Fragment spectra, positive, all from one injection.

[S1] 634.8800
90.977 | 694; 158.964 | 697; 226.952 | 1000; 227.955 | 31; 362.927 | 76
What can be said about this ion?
Likely inorganic or metal-containing ion. Elutes at 461 s.

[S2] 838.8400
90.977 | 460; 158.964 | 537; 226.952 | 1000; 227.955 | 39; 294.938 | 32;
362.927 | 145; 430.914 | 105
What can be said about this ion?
Likely salt cluster ion: C12O12F18Na7+. This scan alone may not settle the call. Elutes at 461 s.

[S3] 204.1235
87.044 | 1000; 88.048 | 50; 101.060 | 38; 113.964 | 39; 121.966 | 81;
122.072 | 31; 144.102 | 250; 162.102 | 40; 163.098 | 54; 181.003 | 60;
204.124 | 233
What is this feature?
Tentative composition C9H18NO4+. Elutes at 462 s.
Peaks:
87.044 C4H7O2+
144.102 C7H14NO2+
163.098 C7H15O4+
204.124 precursor

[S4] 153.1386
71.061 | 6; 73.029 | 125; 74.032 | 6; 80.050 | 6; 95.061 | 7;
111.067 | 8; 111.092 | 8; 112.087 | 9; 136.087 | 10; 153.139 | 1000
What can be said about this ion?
Tentative composition C9H17N2+. Elutes at 462 s.

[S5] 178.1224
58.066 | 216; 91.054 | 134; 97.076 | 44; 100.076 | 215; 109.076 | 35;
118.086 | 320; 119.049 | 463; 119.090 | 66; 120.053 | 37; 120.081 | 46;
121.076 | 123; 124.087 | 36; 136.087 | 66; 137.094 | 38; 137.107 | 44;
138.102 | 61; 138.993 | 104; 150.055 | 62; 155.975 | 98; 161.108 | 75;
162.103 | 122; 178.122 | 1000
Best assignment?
Tentative composition C11H16NO+. Elutes at 463 s.
Peaks:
58.066 C3H8N+
91.054 C7H7+
100.076 C5H10NO+
119.049 C8H7O+
120.081 C8H10N+
178.122 precursor

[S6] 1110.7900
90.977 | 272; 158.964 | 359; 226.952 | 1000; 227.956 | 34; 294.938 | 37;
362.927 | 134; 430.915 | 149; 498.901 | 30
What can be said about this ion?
Likely salt cluster ion: C16H12O28F6Na15+. Elutes at 463 s.

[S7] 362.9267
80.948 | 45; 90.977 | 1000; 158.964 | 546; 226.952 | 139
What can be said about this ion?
Likely salt cluster ion: C5H5O10Na6+. Elutes at 463 s.

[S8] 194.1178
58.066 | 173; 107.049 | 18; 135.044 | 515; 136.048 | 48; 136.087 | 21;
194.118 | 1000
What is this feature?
[M]+ of C11H16NO2; a weak lead is (4-carboxyphenyl)methyl-trimethylazanium, C[N+](C)(C)Cc1ccc(C(=O)O)cc1 or something close to it. Elutes at 464 s.
Peaks:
58.066 C3H8N+
135.044 C8H7O2+
194.118 precursor
Candidates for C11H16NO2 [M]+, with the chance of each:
(4-carboxyphenyl)methyl-trimethylazanium, C[N+](C)(C)Cc1ccc(C(=O)O)cc1 0.34
(3-carboxyphenyl)methyl-trimethylazanium, C[N+](C)(C)Cc1cccc(C(=O)O)c1 0.06
something else 0.60

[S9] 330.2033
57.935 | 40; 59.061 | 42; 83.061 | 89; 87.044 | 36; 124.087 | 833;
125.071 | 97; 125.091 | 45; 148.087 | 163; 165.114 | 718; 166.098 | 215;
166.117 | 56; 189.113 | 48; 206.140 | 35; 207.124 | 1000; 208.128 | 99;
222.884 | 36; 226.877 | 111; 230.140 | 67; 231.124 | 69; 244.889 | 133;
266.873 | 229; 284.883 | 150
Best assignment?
Formula candidates: C15H28N3O5+, score 0.10. Elutes at 464 s.

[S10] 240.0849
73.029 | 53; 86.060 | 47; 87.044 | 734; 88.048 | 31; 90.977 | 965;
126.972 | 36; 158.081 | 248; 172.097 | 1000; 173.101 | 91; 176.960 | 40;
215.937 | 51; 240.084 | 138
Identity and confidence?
Small ions: 87.044 C4H7O2+, 73.029 C3H5O2+. Elutes at 464 s.

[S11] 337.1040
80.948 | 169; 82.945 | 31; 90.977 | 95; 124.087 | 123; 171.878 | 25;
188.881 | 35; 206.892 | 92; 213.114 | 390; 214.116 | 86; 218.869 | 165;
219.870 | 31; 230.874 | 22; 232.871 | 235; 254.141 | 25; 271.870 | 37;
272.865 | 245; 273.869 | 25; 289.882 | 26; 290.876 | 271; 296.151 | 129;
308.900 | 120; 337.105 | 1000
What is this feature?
Ion formula C18H18NaO5+; adduct and structure open. Another ion of the same compound would help confirm this. Some main peaks are unassigned, so the spectrum may be mixed. Elutes at 464 s.

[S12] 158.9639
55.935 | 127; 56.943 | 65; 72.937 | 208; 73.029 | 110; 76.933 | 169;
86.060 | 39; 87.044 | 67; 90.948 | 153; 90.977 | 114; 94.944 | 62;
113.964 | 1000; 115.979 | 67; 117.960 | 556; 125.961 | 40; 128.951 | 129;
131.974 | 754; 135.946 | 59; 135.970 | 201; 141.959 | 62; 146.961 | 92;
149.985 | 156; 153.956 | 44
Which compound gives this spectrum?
Likely inorganic or metal-containing ion. Elutes at 465 s.

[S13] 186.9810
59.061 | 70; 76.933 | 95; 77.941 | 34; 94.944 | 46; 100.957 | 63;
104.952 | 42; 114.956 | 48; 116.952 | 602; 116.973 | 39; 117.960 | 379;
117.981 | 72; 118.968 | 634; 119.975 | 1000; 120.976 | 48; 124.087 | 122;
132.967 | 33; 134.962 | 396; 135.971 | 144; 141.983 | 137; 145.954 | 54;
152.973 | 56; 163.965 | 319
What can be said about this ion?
Likely inorganic or metal-containing ion. Elutes at 465 s.

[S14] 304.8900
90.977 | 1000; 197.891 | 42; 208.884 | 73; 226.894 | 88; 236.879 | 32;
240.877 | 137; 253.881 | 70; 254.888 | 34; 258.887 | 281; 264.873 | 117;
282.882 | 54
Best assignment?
Likely inorganic or metal-containing ion. Elutes at 465 s.

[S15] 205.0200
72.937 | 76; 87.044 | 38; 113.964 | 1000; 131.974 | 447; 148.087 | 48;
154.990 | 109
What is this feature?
Likely inorganic or metal-containing ion. Elutes at 465 s.

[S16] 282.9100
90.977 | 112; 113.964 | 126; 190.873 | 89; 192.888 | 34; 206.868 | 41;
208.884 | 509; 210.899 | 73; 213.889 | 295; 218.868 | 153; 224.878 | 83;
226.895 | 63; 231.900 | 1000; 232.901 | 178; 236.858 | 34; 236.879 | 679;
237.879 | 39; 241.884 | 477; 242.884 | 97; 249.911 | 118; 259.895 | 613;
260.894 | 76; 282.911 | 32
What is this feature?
Likely inorganic or metal-containing ion. Elutes at 466 s.

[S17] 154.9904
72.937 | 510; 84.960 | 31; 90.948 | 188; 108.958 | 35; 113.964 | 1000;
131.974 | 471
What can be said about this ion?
Likely inorganic or metal-containing ion. Elutes at 466 s.

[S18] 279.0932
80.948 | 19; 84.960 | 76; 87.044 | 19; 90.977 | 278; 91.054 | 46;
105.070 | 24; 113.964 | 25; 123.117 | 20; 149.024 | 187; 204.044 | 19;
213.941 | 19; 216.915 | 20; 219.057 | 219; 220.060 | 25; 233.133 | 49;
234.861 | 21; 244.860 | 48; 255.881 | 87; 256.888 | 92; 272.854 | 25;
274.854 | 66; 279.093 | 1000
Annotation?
Tentative composition C18H16OP+. This scan alone may not settle the call. Elutes at 466 s.

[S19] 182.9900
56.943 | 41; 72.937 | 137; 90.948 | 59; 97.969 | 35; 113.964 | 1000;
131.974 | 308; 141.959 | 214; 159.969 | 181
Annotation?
Likely inorganic or metal-containing ion. Elutes at 466 s.

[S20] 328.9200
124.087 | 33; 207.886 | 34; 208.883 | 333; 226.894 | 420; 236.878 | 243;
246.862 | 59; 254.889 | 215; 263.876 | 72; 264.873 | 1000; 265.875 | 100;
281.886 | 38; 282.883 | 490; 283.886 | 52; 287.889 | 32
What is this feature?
Likely inorganic or metal-containing ion. Elutes at 466 s.

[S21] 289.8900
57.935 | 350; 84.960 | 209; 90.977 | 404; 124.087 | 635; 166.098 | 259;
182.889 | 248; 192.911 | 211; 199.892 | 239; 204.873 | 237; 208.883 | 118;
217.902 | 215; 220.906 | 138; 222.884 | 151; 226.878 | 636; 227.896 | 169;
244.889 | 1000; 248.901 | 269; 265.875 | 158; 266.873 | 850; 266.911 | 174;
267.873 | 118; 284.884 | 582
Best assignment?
Likely inorganic or metal-containing ion. Elutes at 467 s.

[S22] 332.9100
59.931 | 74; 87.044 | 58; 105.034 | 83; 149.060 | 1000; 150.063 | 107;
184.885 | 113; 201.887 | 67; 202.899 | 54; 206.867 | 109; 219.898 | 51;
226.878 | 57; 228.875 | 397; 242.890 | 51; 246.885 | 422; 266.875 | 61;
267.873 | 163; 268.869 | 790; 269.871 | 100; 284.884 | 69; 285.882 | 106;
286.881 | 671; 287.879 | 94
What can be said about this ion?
Likely inorganic or metal-containing ion. Elutes at 467 s.

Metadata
Organism or sample type: Homo sapiens
Acquired on: Q Exactive
Study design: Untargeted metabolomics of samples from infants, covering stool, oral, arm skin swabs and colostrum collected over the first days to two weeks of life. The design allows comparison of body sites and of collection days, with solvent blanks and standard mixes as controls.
Sample: method: C18 reverse phase, positive ESI, Q Exactive; run type: standard; extract: ethanol-water (9:1)
Tags: SEED, untargeted metabolomics, fecal
MassIVE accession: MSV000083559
